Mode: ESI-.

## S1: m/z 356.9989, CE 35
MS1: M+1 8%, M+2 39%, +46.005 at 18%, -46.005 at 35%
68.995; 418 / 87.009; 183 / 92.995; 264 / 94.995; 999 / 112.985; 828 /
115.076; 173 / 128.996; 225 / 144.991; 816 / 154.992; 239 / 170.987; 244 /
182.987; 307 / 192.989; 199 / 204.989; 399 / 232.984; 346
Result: No confident formula. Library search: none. Retention 12.7 min.

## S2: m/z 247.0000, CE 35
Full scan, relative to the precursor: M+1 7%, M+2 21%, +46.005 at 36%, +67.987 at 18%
68.995; 215 CF3- loss of C7H2F4O / 92.995; 258 C3F3- loss of C5H2F4O / 111.005; 123 / 113.002; 113 / 116.928; 234 /
116.995; 170 C5F3- loss of C3H2F4O / 128.995; 122 / 130.992; 215 / 140.995; 647 / 178.992; 999 /
198.998; 432 C7HF6- loss of CHFO / 206.987; 532 / 226.993; 226 C8HF6O- loss of HF / 247.000; 179 C8H2F7O- precursor
Result: C8H2F7O-; most likely C8H3F7O as [M-H]-. No structure assigned. Confidence 0.89. Retention 12.7 min.
Possible structures for C8H3F7O [M-H]- (probability): 4-fluoro-3,5-bis(trifluoromethyl)phenol, Oc1cc(C(F)(F)F)c(F)c(C(F)(F)F)c1, p=10%; 2-fluoro-3,5-bis(trifluoromethyl)phenol, Oc1cc(C(F)(F)F)cc(C(F)(F)F)c1F, p=8%; 3-fluoro-4,5-bis(trifluoromethyl)phenol, Oc1cc(F)c(C(F)(F)F)c(C(F)(F)F)c1, p=7%; 2-fluoro-3,4-bis(trifluoromethyl)phenol, Oc1ccc(C(F)(F)F)c(C(F)(F)F)c1F, p=4%; 3-fluoro-2,5-bis(trifluoromethyl)phenol, Oc1cc(C(F)(F)F)cc(F)c1C(F)(F)F, p=4%; not listed, p=67%

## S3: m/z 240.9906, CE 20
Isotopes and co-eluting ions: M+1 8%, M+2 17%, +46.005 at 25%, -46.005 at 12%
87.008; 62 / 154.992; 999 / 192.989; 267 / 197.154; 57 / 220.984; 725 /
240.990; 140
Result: Mass differences fit HF to 220.984. No confident formula. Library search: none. Retention 12.8 min.

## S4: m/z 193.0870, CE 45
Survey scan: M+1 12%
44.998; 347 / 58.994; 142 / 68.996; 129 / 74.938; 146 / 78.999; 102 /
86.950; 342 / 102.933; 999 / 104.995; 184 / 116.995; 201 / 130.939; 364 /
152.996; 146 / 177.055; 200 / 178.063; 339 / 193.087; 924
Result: Ion formula probably C11H13O3-. This scan alone may not settle the call. Much of the strong signal is not assigned to this ion. Retention 12.8 min.

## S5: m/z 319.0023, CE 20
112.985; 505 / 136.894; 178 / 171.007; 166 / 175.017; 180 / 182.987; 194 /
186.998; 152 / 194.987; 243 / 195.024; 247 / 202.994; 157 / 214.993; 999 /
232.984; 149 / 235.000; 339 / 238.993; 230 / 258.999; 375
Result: Reads as metal adduct ion. Confidence 0.56. The spectrum may be mixed. Retention 12.8 min.

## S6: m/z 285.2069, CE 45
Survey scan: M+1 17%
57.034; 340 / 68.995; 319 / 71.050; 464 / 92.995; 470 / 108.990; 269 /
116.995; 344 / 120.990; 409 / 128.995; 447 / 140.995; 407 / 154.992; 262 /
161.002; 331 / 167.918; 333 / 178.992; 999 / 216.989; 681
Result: C16H29O4-; most likely C16H30O4 as [M-H]-. No structure assigned. Much of the strong signal is not assigned to this ion. Retention 12.9 min.

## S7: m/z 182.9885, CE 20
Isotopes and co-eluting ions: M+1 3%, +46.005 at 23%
68.995; 563 CF3- loss of C2HF3O2 / 112.985; 999 C2F3O2- loss of CHF3
Result: The ion is C3HF6O2-. Confidence 0.93. Retention 12.9 min.

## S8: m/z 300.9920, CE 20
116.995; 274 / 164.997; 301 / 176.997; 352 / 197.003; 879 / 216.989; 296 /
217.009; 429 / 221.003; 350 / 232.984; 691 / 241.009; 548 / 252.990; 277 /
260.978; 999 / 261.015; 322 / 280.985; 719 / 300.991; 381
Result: Mass differences fit HF to 280.985. No confident formula. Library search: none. The spectrum may be mixed. Retention 12.9 min.

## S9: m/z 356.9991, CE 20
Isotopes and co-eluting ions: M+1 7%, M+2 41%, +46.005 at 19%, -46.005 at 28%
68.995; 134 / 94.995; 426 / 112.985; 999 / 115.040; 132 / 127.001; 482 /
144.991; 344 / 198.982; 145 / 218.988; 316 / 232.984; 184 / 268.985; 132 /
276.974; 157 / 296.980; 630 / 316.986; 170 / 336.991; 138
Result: Mass differences fit HF to 336.991. No confident formula. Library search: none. Retention 12.9 min.

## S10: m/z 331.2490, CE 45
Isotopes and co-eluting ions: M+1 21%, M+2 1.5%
59.014; 231 C2H3O2- / 113.097; 92 C7H13O- / 127.112; 236 C8H15O- / 140.995; 95 / 141.128; 171 C9H17O- loss of C9H18O4 /
143.107; 394 C8H15O2- loss of C10H20O3 / 169.123; 194 C10H17O2- loss of C8H18O3 / 178.992; 213 / 185.118; 999 C10H17O3- loss of C8H18O2 / 197.118; 70 /
199.134; 130 C11H19O3- loss of C7H16O2 / 206.987; 93 / 215.128; 693 C11H19O4- loss of C7H16O / 331.249; 80 C18H35O5- precursor
Result: Tentatively 10,11,12-trihydroxyoctadecanoic acid, CCCCCCC(O)C(O)C(O)CCCCCCCCC(=O)O or a related isomer (C18H36O5, [M-H]-). Class: Fatty Acyls. Confidence 0.51. Retention 13.0 min.
Possible structures for C18H36O5 [M-H]- (probability): 10,11,12-trihydroxyoctadecanoic acid, CCCCCCC(O)C(O)C(O)CCCCCCCCC(=O)O, p=41%; 9,11,12-trihydroxyoctadecanoic acid, CCCCCCC(O)C(O)CC(O)CCCCCCCC(=O)O, p=4%; not listed, p=55%

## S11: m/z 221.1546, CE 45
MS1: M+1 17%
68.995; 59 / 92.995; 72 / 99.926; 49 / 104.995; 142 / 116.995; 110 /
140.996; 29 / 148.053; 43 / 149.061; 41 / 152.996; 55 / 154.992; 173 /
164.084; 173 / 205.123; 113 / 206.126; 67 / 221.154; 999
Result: C14H21O2-; most likely C14H22O2 as [M-H]-. No structure assigned. Retention 13.1 min.

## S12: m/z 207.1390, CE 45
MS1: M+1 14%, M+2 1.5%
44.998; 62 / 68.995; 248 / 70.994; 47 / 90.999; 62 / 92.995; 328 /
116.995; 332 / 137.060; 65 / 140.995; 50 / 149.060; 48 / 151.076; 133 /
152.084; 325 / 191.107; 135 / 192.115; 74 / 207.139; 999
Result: C13H19O2-; most likely C13H20O2 as [M-H]-. No structure assigned. Retention 13.2 min.

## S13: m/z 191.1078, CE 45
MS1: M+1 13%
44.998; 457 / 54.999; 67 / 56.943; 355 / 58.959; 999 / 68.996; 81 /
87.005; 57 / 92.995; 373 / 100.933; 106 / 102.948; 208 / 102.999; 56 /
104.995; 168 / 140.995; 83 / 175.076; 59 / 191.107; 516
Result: Ion formula probably C12H15O2-. Much of the strong signal is not assigned to this ion. Retention 13.2 min.

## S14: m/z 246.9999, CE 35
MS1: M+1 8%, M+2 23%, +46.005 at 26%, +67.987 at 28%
68.995; 173 CF3- loss of C7H2F4O / 92.995; 228 C3F3- loss of C5H2F4O / 108.990; 98 C3F3O- loss of C5H2F4 / 111.005; 92 / 116.928; 168 /
128.995; 165 / 130.992; 143 / 132.990; 137 C5F3O- loss of C3H2F4 / 140.995; 552 / 178.992; 999 /
198.998; 727 C7HF6- loss of CHFO / 206.987; 366 / 226.993; 376 C8HF6O- loss of HF / 246.999; 318 C8H2F7O- precursor
Result: C8H2F7O-; most likely C8H3F7O as [M-H]-. No structure assigned. Confidence 0.90. Retention 13.2 min.
Possible structures for C8H3F7O [M-H]- (probability): 4-fluoro-3,5-bis(trifluoromethyl)phenol, Oc1cc(C(F)(F)F)c(F)c(C(F)(F)F)c1, p=10%; 2-fluoro-3,5-bis(trifluoromethyl)phenol, Oc1cc(C(F)(F)F)cc(C(F)(F)F)c1F, p=8%; 3-fluoro-4,5-bis(trifluoromethyl)phenol, Oc1cc(F)c(C(F)(F)F)c(C(F)(F)F)c1, p=7%; 2-fluoro-3,4-bis(trifluoromethyl)phenol, Oc1ccc(C(F)(F)F)c(C(F)(F)F)c1F, p=4%; 3-fluoro-2,5-bis(trifluoromethyl)phenol, Oc1cc(C(F)(F)F)cc(F)c1C(F)(F)F, p=4%; not listed, p=67%

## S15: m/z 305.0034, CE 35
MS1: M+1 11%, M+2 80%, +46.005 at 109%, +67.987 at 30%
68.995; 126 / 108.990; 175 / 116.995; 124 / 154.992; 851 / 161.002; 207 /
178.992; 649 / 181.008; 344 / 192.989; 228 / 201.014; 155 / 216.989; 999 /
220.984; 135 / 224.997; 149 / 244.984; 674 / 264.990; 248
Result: No confident formula. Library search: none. Retention 13.2 min.

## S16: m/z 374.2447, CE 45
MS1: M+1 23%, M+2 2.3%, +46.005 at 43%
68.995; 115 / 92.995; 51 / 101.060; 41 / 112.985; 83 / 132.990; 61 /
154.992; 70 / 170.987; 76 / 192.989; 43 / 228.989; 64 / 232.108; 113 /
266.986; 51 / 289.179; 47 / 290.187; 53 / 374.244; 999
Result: Ion formula probably C21H32N3O3-. Retention 13.2 min.

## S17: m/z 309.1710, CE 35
96.960; 81 / 99.008; 126 C4H3O3- / 151.040; 123 C8H7O3- loss of C9H18O2 / 152.084; 999 C9H12O2-• / 154.992; 53 /
162.105; 94 / 182.987; 54 / 204.989; 642 / 208.110; 54 / 209.154; 359 C13H21O2- loss of C4H4O3 /
224.995; 77 / 252.100; 70 / 265.180; 72 C16H25O3- loss of CO2 / 309.171; 61 C17H25O5- precursor
Result: Ion formula probably C17H25O5-. Confidence 0.63. The spectrum may be mixed. Retention 13.3 min.

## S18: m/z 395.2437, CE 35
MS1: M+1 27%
59.013; 999 C2H3O2- acetate or sugar cross-ring ion / 135.066; 207 C5H11O4- (piece *OCC(CO)(CO)CO) / 277.180; 183 C17H25O3- (piece *OC(=O)CCc1cc(C(C)(C)C)c(O)c(C(C)(C)C)c1)
Result: [M-H]- of C22H36O6, probably CC(C)(C)c1cc(CCC(=O)OCC(CO)(CO)CO)cc(C(C)(C)C)c1O. Confidence 0.73. Retention 13.3 min.
Possible structures for C22H36O6 [M-H]- (probability): CC(C)(C)c1cc(CCC(=O)OCC(CO)(CO)CO)cc(C(C)(C)C)c1O, p=73%; CCCCc1cc(CCC(=O)OCC(CO)(CO)CO)cc(CCCC)c1O, p=3%; not listed, p=24%

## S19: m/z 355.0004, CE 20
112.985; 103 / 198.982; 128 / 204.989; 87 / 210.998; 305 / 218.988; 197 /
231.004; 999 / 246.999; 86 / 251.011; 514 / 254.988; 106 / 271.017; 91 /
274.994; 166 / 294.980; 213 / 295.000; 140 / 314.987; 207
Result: Reads as metal adduct ion. Confidence 0.58. The spectrum may be mixed. Retention 13.3 min.

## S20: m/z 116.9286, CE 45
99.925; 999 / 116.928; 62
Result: Reads as inorganic or metal-containing ion. This scan alone may not settle the call. Confidence 0.78. Retention 13.3 min.

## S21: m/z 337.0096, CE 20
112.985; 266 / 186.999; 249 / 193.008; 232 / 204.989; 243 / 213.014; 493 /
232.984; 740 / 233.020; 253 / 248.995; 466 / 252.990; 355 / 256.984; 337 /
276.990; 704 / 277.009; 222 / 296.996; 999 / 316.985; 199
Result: No confident formula. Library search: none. The spectrum may be mixed. Retention 13.3 min.

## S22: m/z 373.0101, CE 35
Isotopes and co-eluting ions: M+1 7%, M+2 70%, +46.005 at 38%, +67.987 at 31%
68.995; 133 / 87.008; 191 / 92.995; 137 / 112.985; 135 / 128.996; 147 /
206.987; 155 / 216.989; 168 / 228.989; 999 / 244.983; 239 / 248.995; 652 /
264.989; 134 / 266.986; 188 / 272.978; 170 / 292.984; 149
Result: No confident formula. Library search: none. Retention 13.3 min.

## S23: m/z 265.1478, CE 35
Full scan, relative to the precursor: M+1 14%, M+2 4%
96.960; 999 HO4S- loss of C12H24 / 265.147; 88 C12H25O4S- precursor
Result: [M-H]- of C12H26O4S; probably Dodecyl sulfate, CCCCCCCCCCCCOS(=O)(=O)O or a near isomer. Class: Organic sulfuric acids and derivatives. Confidence 0.79. Retention 13.3 min.
Possible structures for C12H26O4S [M-H]- (probability): Dodecyl sulfate, CCCCCCCCCCCCOS(=O)(=O)O, p=79%; not listed, p=21%

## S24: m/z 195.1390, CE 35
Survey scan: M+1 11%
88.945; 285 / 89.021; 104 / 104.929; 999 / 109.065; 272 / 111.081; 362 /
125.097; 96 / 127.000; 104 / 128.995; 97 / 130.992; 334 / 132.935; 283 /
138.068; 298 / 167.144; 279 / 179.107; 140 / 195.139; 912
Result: C12H19O2-; most likely C12H20O2 as [M-H]-. No structure assigned. Retention 13.4 min.

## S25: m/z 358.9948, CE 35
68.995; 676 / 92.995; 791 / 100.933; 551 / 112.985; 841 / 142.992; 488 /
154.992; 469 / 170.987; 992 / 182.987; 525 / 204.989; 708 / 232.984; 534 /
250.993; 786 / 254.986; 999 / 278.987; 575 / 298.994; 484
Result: Reads as metal adduct ion. This scan alone may not settle the call. Confidence 0.76. The spectrum may be mixed. Retention 13.4 min.

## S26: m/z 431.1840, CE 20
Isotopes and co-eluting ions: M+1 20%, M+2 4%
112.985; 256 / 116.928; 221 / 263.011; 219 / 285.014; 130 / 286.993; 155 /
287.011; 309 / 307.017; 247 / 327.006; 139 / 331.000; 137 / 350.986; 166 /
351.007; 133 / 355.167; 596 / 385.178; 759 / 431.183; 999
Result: Mass differences fit CH2O2 to 385.178. No confident formula. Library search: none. Retention 13.4 min.

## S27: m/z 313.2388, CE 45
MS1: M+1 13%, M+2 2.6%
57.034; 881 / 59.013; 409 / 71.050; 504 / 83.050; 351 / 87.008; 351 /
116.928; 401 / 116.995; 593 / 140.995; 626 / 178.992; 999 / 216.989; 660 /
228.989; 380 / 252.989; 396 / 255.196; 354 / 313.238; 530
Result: C18H33O4-; most likely C18H34O4 as [M-H]-. No structure assigned. Much of the strong signal is not assigned to this ion. Retention 13.4 min.

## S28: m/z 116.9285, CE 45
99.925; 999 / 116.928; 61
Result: Reads as inorganic or metal-containing ion. This scan alone may not settle the call. Confidence 0.78. Retention 13.5 min.

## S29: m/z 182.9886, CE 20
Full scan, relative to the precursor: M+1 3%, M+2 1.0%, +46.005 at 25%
68.995; 569 CF3- loss of C2HF3O2 / 112.985; 999 C2F3O2- loss of CHF3
Result: The ion is C3HF6O2-. Confidence 0.92. Retention 13.5 min.

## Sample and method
Source: Homo sapiens
Acquired on: Thermo Orbitrap Fusion Lumos Tribrid
Study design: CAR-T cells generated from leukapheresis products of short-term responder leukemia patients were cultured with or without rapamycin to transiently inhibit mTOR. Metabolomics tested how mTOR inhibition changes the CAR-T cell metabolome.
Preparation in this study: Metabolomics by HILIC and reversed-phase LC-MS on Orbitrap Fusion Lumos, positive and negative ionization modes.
This injection: health: leukemia, short-term responder to CD19 CAR T therapy; material: CAR-T cells; treatment: untreated control; method: reversed-phase negative mode
Project: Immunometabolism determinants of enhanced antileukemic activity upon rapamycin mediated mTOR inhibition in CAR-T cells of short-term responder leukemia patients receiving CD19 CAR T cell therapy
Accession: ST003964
